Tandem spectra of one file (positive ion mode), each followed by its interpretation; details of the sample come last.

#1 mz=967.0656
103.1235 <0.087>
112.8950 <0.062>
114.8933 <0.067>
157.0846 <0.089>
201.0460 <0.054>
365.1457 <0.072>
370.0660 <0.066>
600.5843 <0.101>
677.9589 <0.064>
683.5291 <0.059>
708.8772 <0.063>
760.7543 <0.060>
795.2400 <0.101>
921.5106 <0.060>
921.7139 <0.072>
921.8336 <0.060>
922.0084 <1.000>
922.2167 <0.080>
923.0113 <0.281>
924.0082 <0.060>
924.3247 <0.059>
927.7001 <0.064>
Losses from the precursor: C2H7N to 922.0084. Fragments with one fitting formula: 103.1235 C5H15N2+. Retention 1.0 min.

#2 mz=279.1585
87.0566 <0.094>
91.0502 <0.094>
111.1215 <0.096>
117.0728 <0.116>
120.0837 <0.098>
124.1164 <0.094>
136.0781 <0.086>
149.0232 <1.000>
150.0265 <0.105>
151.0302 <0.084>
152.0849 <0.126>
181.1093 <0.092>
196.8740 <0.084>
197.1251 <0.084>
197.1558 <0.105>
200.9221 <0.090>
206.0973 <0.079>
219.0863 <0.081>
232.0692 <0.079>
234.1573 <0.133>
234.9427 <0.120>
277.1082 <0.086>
Ion C16H23O4+, likely [M+H]+ of C16H22O4; structure open. Likely class: Benzene and substituted derivatives. Confidence 0.78. Retention 1.4 min.
Fragment ions: m/z 149.0232 C8H5O3+ loss of C8H18O

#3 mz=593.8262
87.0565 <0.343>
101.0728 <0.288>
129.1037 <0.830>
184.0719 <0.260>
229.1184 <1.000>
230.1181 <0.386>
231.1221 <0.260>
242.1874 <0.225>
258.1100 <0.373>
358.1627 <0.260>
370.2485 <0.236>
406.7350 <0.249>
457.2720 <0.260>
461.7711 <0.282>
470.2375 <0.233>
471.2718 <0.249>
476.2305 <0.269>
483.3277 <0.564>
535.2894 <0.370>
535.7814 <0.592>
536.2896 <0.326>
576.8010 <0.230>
Losses from the precursor: NH3 to 576.8010. Retention 3.3 min.

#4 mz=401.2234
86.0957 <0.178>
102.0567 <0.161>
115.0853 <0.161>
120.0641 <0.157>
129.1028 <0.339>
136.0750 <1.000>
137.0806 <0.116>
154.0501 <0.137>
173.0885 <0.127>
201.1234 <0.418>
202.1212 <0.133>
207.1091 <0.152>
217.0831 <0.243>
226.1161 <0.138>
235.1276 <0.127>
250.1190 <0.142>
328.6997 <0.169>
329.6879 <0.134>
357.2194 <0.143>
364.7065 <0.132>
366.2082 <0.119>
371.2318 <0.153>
Fragments with one fitting formula: 154.0501 C7H8NO3+, 129.1028 C6H13N2O+, 86.0957 C5H12N+. Often a marker: 86.0957 (leucine or isoleucine immonium); isomers are possible. Retention 3.3 min.

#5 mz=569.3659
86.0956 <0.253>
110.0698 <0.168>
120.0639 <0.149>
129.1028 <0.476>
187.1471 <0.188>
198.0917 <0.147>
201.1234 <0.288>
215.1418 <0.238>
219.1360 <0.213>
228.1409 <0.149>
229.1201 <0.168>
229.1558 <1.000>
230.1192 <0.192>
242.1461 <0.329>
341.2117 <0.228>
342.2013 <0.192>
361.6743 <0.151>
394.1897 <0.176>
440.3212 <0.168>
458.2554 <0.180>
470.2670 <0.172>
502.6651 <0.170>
Losses from the precursor: C5H7NO3 to 440.3212. Fragments with one fitting formula: 129.1028 C6H13N2O+, 86.0956 C5H12N+. Often a marker: 86.0956 (leucine or isoleucine immonium); isomers are possible. Retention 4.5 min.

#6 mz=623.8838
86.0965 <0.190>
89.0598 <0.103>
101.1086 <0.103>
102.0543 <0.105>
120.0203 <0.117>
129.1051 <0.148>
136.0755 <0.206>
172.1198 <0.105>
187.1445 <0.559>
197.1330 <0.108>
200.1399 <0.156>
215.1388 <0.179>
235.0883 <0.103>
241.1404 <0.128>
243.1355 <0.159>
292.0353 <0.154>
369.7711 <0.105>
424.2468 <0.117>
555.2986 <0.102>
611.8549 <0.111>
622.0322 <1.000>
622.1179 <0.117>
Fragments with one fitting formula: 102.0543 C4H8NO2+, 89.0598 C4H9O2+, 86.0965 C5H12N+. Often a marker: 86.0965 (leucine or isoleucine immonium); isomers are possible. Retention 4.9 min.

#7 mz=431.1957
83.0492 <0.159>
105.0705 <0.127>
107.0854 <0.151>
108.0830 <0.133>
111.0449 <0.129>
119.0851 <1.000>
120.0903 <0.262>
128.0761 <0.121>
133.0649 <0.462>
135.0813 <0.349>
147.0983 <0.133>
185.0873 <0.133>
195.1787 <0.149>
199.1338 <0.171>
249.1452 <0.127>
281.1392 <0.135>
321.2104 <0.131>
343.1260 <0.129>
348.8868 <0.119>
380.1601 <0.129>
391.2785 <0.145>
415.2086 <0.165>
Fragments with one fitting formula: 135.0813 C9H11O+, 119.0851 C9H11+, 111.0449 C6H7O2+, 107.0854 C8H11+, 105.0705 C8H9+. Retention 5.8 min.

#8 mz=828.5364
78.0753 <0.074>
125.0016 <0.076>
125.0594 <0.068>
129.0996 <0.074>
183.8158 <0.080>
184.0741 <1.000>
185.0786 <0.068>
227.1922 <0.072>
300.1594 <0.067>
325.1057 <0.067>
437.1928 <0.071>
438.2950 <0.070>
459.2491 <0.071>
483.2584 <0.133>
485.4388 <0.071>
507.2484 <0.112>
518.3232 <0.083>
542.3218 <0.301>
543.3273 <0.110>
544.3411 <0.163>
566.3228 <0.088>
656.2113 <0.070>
Ion C44H79NO11P+, likely [M+H]+ of C44H78NO11P; structure open. Likely class: Glycerophospholipids. Confidence 0.75. Retention 6.6 min.
Fragment ions: m/z 125.0594 C7H9O2+; m/z 184.0741 C5H15NO4P+; m/z 300.1594 C18H22NO3+; m/z 438.2950 C21H45NO6P+; m/z 459.2491 C23H40O7P+; m/z 518.3232 C26H49NO7P+; m/z 542.3218 C28H49NO7P+; m/z 544.3411 C28H51NO7P+; m/z 566.3228 C30H49NO7P+
Candidates for C44H78NO11P [M+H]+, with the chance of each: CCCCCC=CCC1C(=CC2OC2CCCC(=O)OC(COC(=O)CCCCCCCCCCCCCCC)COP(=O)([O-])OCC[N+](C)(C)C)C(=O)CC1O, p=0.38; CCC=CCC(O)C=CC1C2CC(OO2)C1CC=CCCCC(=O)OC(COC(=O)CCCCCCCCCCCCCCC)COP(=O)([O-])OCC[N+](C)(C)C, p=0.05; something else, p=0.57

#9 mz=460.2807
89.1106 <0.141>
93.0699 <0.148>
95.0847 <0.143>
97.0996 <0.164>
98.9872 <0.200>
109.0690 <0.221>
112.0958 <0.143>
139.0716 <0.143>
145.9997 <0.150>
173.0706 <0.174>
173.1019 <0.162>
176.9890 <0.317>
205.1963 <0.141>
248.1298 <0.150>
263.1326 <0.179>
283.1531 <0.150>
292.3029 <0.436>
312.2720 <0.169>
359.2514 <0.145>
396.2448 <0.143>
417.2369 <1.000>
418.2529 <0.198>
Tentative composition C21H44NNaO6P+. This ion alone may not settle the call. Retention 7.0 min.

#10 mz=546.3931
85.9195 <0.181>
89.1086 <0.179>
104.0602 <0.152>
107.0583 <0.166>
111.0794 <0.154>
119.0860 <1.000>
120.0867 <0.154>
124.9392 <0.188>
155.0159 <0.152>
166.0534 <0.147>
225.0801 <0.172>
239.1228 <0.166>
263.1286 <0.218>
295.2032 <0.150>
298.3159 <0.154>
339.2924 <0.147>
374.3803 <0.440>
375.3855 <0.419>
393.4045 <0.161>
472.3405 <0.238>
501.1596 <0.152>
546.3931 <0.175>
Fragments with one fitting formula: 119.0860 C9H11+. Retention 8.7 min.

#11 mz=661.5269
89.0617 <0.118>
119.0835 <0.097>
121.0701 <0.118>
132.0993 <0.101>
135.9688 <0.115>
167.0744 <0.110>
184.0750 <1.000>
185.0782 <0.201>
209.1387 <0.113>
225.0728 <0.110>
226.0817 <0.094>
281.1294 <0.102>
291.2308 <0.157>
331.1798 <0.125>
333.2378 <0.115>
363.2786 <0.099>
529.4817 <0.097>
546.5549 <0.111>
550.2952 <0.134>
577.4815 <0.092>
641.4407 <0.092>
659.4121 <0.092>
Ion C36H74N2O6P+, likely [M+H]+ of C36H73N2O6P; structure open. Retention 9.5 min.

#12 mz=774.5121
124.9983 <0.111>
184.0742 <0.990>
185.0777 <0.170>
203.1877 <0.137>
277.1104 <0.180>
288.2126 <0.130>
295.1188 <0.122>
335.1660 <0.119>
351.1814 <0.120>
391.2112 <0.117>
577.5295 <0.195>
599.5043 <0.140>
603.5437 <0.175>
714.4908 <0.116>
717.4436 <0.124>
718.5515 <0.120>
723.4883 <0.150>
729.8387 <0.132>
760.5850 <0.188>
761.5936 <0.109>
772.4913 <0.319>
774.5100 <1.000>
Losses from the precursor: C2H4O2 to 714.4908. Retention 10.4 min.

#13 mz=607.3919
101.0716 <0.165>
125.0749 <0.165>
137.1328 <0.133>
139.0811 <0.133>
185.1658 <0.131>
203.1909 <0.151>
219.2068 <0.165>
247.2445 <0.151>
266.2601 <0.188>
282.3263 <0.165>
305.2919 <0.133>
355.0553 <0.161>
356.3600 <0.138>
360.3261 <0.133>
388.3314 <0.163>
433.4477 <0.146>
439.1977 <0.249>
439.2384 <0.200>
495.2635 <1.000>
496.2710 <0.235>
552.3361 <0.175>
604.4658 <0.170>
Formula candidates: C33H48FN8O2+ (82% of fragment height). If right, neutral C33H47FN8O2, [M+H]+. Assuming C33H48FN8O2+: fragment formulas: 495.2635 C25H32FN8O2+, 439.2384 C22H28FN8O+, 439.1977 C21H24FN8O2+, 305.2919 C15H37N4O2+, 247.2445 C15H32FO+, 219.2068 C11H27N2O2+, 203.1909 C11H24FN2+, 185.1658 C10H21N2O+, 137.1328 C10H17+, 125.0749 C8H10F+, 101.0716 C4H9N2O+. Retention 11.9 min.

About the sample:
Species named by the depositors: Pseudomonas aeruginosa group
Instrument: maXis
Health: cystic fibrosis
Material: sputum (uncultured)
Title: WinCF pH Experiments
Keywords: cystic fibrosis
